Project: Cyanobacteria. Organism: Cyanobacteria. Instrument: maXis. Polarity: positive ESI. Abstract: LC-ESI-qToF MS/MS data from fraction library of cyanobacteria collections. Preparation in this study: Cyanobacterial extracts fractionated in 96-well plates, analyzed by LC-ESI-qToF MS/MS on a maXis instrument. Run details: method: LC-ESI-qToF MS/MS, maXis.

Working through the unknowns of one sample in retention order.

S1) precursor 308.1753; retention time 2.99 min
106.0611(20) 109.1005(8)[C8H13+] 133.0782(10) 159.0547(8)[C9H7N2O+] 193.0866(8) 204.1121(21)[C11H14N3O+] 223.1222(16)[C15H15N2+] 249.1012(16)[C16H13N2O+] 253.9784(8) 261.1174(8)
265.9836(9) 266.1255(100)[C16H16N3O+] 281.1853(8) 308.1747(33)[C19H22N3O+ precursor]
ID: C19H22N3O+; most likely C19H21N3O as [M+H]+. No structure assigned.

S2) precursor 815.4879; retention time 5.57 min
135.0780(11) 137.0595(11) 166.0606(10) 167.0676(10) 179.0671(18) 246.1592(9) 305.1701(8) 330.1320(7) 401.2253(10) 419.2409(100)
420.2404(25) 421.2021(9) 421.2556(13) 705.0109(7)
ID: Tentative composition C43H68N5O8S+. The selected precursor is its M+1 isotope peak.

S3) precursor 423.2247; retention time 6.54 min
147.1173(6)[C11H15+] 149.0283(6) 175.0850(7) 189.0698(6) 224.8845(6) 233.1096(6) 275.1537(6) 287.1375(6) 333.1616(6) 333.6959(6)
357.9171(6) 387.2473(100)[C22H36NaO4+] 388.2530(21) 423.2238(16)
ID: Tentative composition C22H37ClNaO4+.
Possible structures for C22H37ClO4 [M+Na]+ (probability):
  nocloprost, CCCCC(C)(C)C(O)C=CC1C(O)CC(Cl)C1CC=CCCCC(=O)O 0.48
  none of these 0.52

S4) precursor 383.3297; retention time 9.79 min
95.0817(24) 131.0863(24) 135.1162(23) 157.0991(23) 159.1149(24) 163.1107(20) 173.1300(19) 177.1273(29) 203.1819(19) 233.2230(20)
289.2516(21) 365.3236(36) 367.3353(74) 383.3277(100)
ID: Ion formula C27H43O+; adduct and structure open.

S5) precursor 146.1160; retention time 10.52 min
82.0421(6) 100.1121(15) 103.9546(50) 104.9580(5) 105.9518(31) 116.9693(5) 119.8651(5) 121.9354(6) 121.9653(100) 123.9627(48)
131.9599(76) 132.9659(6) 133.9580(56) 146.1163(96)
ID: Likely inorganic or metal-containing ion.
